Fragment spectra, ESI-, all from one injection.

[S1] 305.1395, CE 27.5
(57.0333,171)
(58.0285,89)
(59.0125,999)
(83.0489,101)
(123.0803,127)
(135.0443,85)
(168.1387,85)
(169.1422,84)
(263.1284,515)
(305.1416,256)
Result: Ion C17H21O5-, likely [M-H]- of C17H22O5; structure open.

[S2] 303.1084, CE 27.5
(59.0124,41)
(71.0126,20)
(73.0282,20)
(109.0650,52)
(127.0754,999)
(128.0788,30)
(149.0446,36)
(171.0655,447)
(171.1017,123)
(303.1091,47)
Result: Neutral losses: C5H8O4 to 171.0655, C6H8O6 to 127.0754. No confident formula. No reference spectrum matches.

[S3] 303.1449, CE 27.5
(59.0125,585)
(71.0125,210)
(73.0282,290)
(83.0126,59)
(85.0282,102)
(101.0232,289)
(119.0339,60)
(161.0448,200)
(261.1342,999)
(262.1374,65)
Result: Ion C14H23O7-, likely [M-H]- of C14H24O7; structure open.

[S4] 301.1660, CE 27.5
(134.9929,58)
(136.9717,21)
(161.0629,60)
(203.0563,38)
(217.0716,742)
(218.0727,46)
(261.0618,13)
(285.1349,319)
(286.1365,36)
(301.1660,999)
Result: Tentative formulas, best first: C15H25O6- (53% of fragment height). If right, neutral C15H26O6, [M-H]-. Assuming C15H25O6-: assigned ions: 285.1349 C14H21O6-, 217.0716 C9H13O6-, 203.0563 C8H11O6-, 134.9929 C3H3O6-. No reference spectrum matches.

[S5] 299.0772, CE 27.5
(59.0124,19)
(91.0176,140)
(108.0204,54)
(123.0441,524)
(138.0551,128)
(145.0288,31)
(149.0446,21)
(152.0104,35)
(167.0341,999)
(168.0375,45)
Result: Neutral losses: C5H8O4 to 167.0341. Small ions: 108.0204 C4H2N3O-. No confident formula. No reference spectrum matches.

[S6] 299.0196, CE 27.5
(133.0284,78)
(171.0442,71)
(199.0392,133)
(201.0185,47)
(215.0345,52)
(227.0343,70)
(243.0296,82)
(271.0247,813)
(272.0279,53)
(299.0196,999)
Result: Neutral losses: CO to 271.0247. No confident formula. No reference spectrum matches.

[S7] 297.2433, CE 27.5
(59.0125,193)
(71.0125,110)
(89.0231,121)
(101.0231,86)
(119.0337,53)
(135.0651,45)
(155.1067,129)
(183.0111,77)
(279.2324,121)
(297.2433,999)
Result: Ion C18H33O3-, likely [M-H]- of C18H34O3; structure open.

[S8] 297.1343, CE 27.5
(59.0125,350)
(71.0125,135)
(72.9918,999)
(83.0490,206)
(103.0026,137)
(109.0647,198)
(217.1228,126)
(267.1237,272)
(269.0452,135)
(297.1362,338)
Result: Ion C15H21O6-, likely [M-H]- of C15H22O6; structure open.

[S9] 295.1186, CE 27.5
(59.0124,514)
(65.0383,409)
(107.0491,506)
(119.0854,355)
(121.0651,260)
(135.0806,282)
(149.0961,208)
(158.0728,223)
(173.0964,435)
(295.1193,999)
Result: Ion formula C15H19O6-; adduct and structure open.

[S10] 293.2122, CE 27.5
(59.0125,42)
(71.0125,23)
(136.0886,20) (C9H12O-•)
(193.1588,31)
(195.1383,139) (C12H19O2- (C6H10O lost))
(221.1541,28) (C14H21O2- (C4H8O lost))
(223.1336,104) (C13H19O3- (C5H10 lost))
(256.1313,40)
(275.2015,92) (C18H27O2- (H2O lost))
(293.2121,999) (precursor)
Result: Tentative composition C18H29O3-. This spectrum alone may not be enough to confirm it.

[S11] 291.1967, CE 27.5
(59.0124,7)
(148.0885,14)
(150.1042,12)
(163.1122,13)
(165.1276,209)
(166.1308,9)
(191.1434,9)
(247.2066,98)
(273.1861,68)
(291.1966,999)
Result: Tentative composition C18H27O3-. This spectrum alone may not be enough to confirm it.

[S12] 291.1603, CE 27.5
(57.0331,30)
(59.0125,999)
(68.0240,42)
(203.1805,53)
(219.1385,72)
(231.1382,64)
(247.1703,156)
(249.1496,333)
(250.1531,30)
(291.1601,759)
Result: Ion C17H23O4-, likely [M-H]- of C17H24O4; structure open.

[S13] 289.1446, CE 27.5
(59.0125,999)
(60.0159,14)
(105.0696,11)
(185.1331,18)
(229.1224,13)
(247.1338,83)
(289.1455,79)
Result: Ion C17H21O4-, likely [M-H]- of C17H22O4; structure open.

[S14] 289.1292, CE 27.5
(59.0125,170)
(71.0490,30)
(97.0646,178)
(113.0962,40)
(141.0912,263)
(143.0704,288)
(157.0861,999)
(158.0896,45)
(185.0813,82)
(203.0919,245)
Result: Ion C13H21O7-, likely [M-H]- of C13H22O7; structure open.

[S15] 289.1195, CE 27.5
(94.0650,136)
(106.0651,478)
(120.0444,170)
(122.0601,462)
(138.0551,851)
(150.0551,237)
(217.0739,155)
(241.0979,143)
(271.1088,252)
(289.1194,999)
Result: Neutral losses: H2O to 271.1088. No confident formula. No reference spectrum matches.

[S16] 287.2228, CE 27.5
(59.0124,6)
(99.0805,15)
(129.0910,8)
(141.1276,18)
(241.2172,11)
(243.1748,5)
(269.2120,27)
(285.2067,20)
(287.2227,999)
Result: Neutral losses: H2O to 269.2120, CH2O2 to 241.2172. No confident formula. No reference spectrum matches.

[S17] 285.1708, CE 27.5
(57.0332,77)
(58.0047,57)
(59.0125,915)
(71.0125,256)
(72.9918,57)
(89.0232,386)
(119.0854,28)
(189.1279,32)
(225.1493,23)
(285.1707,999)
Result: Ion formula C15H25O5-; adduct and structure open.

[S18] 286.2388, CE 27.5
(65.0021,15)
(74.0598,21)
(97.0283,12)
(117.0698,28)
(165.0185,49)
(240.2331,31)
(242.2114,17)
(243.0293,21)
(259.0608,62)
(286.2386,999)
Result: Tentative composition C16H32NO3-.

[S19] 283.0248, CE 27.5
(117.0335,125)
(155.0494,44)
(159.0441,52)
(182.0366,50)
(183.0444,181) (C12H7O2- (C3O4 lost))
(211.0396,75) (C13H7O3- (C2O3 lost))
(227.0345,106) (C13H7O4- (C2O2 lost))
(255.0297,763)
(256.0337,53)
(283.0247,999) (precursor)
Result: Tentative composition C15H7O6-. This spectrum alone may not be enough to confirm it.
Ranked candidates for C15H8O6 [M-H]-: Rhein, O=C(O)c1cc(O)c2c(c1)C(=O)c1cccc(O)c1C2=O 0.21; O=C(O)c1cc(O)c2c(c1)C(=O)c1c(O)cccc1C2=O 0.12; 5,8-dihydroxy-9,10-dioxoanthracene-2-carboxylic acid, O=C(O)c1ccc2c(c1)C(=O)c1c(O)ccc(O)c1C2=O 0.09; 7,8-dihydroxy-9,10-dioxoanthracene-2-carboxylic acid, O=C(O)c1ccc2c(c1)C(=O)c1c(ccc(O)c1O)C2=O 0.03; other 0.55

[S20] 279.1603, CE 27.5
(59.0126,62)
(71.0124,50)
(135.0807,197)
(183.1172,54) (C14H15- (C2H8O4 lost))
(185.1330,404) (C14H17- (C2H6O4 lost))
(203.1434,135) (C14H19O- (C2H4O3 lost))
(229.1232,113) (C15H17O2- (CH6O2 lost))
(247.1342,103) (C15H19O3- (CH4O lost))
(261.1497,77) (C16H21O3- (H2O lost))
(279.1602,999) (precursor)
Result: Ion C16H23O4-, likely [M-H]- of C16H24O4; structure open. Likely class: Prenol lipids.
Ranked candidates for C16H24O4 [M-H]-: C=C1C(=O)OC2C1CCC(C)(OC)C1CCC(C)(O)C21 0.38; other 0.62

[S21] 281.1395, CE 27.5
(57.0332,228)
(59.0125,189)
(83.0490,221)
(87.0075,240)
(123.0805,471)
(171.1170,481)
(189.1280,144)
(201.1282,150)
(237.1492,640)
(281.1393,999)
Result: Neutral losses: CO2 to 237.1492. No confident formula. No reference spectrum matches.

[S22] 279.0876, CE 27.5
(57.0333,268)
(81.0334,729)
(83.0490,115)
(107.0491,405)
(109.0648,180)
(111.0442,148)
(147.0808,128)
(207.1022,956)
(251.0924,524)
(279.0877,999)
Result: Ion C14H15O6-, likely [M-H]- of C14H16O6; structure open.

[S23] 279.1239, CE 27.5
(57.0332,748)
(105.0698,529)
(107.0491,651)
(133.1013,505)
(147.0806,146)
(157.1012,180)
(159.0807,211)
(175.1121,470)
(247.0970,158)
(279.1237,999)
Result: Ion C15H19O5-, likely [M-H]- of C15H20O5; structure open.

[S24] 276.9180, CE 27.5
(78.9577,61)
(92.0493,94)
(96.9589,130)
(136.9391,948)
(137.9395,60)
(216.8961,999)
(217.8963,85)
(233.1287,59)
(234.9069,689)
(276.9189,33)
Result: Likely inorganic or metal-containing ion.

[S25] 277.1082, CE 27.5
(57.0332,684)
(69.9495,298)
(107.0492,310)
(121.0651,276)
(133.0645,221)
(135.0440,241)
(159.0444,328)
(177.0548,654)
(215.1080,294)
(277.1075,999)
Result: Ion C15H17O5-, likely [M-H]- of C15H18O5; structure open.

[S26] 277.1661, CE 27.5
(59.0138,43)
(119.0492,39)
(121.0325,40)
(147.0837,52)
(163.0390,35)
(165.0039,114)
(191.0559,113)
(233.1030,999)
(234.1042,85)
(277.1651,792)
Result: Tentative formulas, best first: C13H25O6- (47% of fragment height). If right, neutral C13H26O6, [M-H]-. Assuming C13H25O6-: peaks explained: 233.1030 C10H17O6-, 191.0559 C7H11O6-, 59.0138 C2H3O2-. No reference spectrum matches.

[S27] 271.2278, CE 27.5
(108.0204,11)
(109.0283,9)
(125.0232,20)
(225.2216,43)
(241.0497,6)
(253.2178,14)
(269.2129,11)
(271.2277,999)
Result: Ion formula C16H31O3-; adduct and structure open.

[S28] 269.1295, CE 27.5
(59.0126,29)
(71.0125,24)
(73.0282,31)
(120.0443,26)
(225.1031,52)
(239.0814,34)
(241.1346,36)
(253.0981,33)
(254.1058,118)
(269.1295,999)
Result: Neutral losses: CO to 241.1346. Tentative formulas, best first: C16H17N2O2- (31% of fragment height). If right, neutral C16H18N2O2, [M-H]-. Assuming C16H17N2O2-: peaks explained: 253.0981 C15H13N2O2-, 241.1346 C15H17N2O-, 225.1031 C14H13N2O-. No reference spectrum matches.

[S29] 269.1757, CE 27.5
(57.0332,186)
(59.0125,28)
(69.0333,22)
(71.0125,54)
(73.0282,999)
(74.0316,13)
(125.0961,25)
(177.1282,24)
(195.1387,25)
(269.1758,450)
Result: Ion C15H25O4-, likely [M-H]- of C15H26O4; structure open.

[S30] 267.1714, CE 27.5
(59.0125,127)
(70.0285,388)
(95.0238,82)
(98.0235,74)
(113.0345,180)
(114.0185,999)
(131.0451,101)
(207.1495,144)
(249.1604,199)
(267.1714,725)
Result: Tentative composition C14H23N2O3-.

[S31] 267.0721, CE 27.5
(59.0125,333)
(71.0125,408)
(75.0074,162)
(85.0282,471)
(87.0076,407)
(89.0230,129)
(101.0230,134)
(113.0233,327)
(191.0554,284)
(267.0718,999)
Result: Tentative composition C9H15O9-. This spectrum alone may not be enough to confirm it.

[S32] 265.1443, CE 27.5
(73.0282,212)
(83.0489,999)
(95.0492,204)
(219.1387,89) (C14H19O2- (CH2O2 lost))
(223.1333,307) (C13H19O3- (C2H2O lost))
(233.1178,541) (C14H17O3- (CH4O lost))
(235.1335,620) (C14H19O3- (CH2O lost))
(237.1493,158) (C14H21O3- (CO lost))
(247.1323,114)
(265.1445,414) (precursor)
Result: Ion formula C15H21O4-; adduct and structure open.

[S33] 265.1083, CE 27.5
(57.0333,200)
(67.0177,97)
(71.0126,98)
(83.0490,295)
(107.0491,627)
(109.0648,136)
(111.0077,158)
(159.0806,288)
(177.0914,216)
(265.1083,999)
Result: Ion formula C14H17O5-; adduct and structure open.

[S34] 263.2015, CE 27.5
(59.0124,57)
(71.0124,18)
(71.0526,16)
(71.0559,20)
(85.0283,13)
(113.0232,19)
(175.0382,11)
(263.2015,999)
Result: Tentative composition C17H27O2-.

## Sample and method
Source given for the study: Liriodendron chinense
Mass spectrometer: Q Exactive
Dataset: Reference metabolome of Liriodendron chinense, several tissues, redundant spectra removed
